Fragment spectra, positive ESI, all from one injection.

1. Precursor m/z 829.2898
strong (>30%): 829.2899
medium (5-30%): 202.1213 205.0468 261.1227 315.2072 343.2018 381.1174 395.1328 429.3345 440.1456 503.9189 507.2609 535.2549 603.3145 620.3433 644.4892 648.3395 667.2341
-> Likely formula C39H50O18 ([M+Na]+, ion C39H50NaO18+). Class: Lignan glycosides. This scan alone may not settle the call. (p = 0.91). Eluted at 5.1 min.
Peaks: m/z 829.2899 C39H50NaO18+ precursor | m/z 667.2341 C33H40NaO13+ | m/z 535.2549 C28H39O10+ | m/z 507.2609 C27H39O9+ | m/z 343.2018 C23H28NaO+ | m/z 205.0468 C9H10NaO4+
Chance of each structure for C39H50O18 [M+Na]+: COc1cc(C2OCC3C(c4cc(OC)c(OC(CO)C(O)c5cc(OC)c(OC6OC(CO)C(O)C(O)C6O)c(OC)c5)c(OC)c4)OCC23)cc(OC)c1O 26% | COc1cc(C(O)C(CO)Oc2c(OC)cc(C3OCC4C(c5cc(OC)c(OC6OC(CO)C(O)C(O)C6O)c(OC)c5)OCC34)cc2OC)cc(OC)c1O 6% | none of these 68%

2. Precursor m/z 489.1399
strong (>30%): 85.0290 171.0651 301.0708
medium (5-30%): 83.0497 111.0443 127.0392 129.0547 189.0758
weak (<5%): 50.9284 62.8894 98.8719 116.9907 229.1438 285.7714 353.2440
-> Likely formula C24H24O11 ([M+H]+, ion C24H25O11+). (p = 0.73). Eluted at 5.1 min.
Peaks: m/z 301.0708 C16H13O6+ | m/z 189.0758 C8H13O5+ | m/z 171.0651 C8H11O4+ | m/z 129.0547 C6H9O3+ | m/z 127.0392 C6H7O3+ | m/z 111.0443 C6H7O2+ | m/z 85.0290 C4H5O2+ | m/z 83.0497 C5H7O+

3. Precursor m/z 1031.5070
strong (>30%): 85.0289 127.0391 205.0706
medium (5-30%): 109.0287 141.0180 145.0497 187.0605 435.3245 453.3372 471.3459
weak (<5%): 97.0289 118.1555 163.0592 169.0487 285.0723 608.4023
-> Likely formula C50H78O22 ([M+H]+, ion C50H79O22+). (p = 0.84). Eluted at 5.2 min.
Peaks: m/z 471.3459 C30H47O4+ | m/z 453.3372 C30H45O3+ | m/z 435.3245 C30H43O2+ | m/z 205.0706 C8H13O6+ | m/z 187.0605 C8H11O5+ | m/z 145.0497 C6H9O4+ | m/z 141.0180 C6H5O4+ | m/z 127.0391 C6H7O3+ | m/z 109.0287 C6H5O2+ | m/z 85.0289 C4H5O2+

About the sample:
Sample origin: Stylosanthes biflora
Mass spectrometer: Orbitrap Fusion
Setting: botanical garden, adult live plants
Study: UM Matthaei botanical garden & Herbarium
Tags: Plant peptides
Repository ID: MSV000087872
